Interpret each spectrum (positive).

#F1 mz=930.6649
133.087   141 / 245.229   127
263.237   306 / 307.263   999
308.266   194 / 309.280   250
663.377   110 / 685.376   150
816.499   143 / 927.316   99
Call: Low-mass fragments fit 133.087 C6H13O3+. No confident formula. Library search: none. Observed at 11.5 min.

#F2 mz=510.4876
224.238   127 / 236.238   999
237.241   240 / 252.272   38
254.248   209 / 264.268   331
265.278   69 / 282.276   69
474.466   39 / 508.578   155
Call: Probably Cer 32:1;O2, C32H63NO3, as [M+H]+. Observed at 10.8 min.
Peak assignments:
  224.238 C15H30N+
  236.238 C16H30N+
  254.248 C16H32NO+
  264.268 C18H34N+

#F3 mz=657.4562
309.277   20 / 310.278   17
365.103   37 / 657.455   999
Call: Best ion formula, uncertain: C34H66NaO10+. Another ion of the same compound would help confirm this. Observed at 9.0 min.

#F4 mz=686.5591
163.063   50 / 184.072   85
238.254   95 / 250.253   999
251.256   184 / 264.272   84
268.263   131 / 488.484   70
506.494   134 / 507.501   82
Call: Tentatively the lipid HexCer 33:1;O2 (C39H75NO8, [M+H]+). Observed at 10.2 min.
Peak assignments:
  238.254 C16H32N+
  250.253 C17H32N+
  268.263 C17H34NO+
  488.484 C33H62NO+
  506.494 C33H64NO2+

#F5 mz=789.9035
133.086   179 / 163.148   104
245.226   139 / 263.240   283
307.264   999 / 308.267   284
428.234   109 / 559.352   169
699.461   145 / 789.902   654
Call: Low-mass fragments fit 163.148 C12H19+. No confident formula. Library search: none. Observed at 11.4 min.

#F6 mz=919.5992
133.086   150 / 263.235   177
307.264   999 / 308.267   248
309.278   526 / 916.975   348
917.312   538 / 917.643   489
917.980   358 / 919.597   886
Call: No confident formula. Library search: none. Observed at 11.5 min.

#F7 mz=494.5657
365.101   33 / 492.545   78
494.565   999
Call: Composition C34H72N+; not identified further. This scan alone may not settle the call. Observed at 9.8 min.

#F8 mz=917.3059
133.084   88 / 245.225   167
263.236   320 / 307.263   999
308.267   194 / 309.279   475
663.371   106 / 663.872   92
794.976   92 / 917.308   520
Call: No confident formula. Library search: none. Observed at 11.5 min.

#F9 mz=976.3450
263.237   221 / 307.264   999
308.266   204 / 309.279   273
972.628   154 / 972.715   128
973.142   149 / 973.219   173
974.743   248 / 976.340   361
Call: No confident formula. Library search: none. Observed at 11.4 min.

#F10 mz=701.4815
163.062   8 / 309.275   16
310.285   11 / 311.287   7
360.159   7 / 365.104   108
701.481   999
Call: Ion C36H70NaO11+, likely [M+Na]+ of C36H70O11; structure open. Another ion of the same compound would help confirm this. Observed at 9.0 min.
Peak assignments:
  365.104 C12H22NaO11+
  701.481 C36H70NaO11+ precursor

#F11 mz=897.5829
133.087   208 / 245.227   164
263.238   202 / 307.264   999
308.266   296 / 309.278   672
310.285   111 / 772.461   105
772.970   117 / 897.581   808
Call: No confident formula. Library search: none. Observed at 11.5 min.

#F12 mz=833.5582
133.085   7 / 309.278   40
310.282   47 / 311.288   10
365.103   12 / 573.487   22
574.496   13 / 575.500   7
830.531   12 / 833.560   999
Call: Best ion formula, uncertain: C42H82NaO14+. Another ion of the same compound would help confirm this. Observed at 8.9 min.

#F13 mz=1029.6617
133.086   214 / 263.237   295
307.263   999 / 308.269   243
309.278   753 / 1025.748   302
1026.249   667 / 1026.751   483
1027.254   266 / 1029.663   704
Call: Low-mass fragments fit 133.086 C6H13O3+. Possible markers: 133.086 (polyethylene glycol unit). No confident formula. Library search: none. Observed at 11.4 min.

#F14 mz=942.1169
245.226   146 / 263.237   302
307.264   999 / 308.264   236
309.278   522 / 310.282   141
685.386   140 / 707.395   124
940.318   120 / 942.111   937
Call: No confident formula. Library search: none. Observed at 11.5 min.

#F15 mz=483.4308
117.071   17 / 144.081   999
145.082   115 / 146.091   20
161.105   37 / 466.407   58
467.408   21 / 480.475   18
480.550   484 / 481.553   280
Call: Tentatively Tryptamide 482.4, CCCCCCCCCCCCCCCCCCCCCC(=O)NCCc1c[nH]c2ccccc12 or a related isomer (C32H54N2O, [M+H]+). This scan alone may not settle the call. Observed at 10.6 min.
Possible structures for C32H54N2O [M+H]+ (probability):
  Tryptamide 482.4, CCCCCCCCCCCCCCCCCCCCCC(=O)NCCc1c[nH]c2ccccc12 0.57
  none of these 0.43
Peak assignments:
  144.081 C10H10N+

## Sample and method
Source given for the study: food metagenome
Mass spectrometer: maXis
Study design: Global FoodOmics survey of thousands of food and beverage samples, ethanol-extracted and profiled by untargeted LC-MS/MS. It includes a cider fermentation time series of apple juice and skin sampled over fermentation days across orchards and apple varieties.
Material: beverage
Extract: ethanol-water
Method: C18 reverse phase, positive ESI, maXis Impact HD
Dataset: GFOP - Food - Plate1-26;28
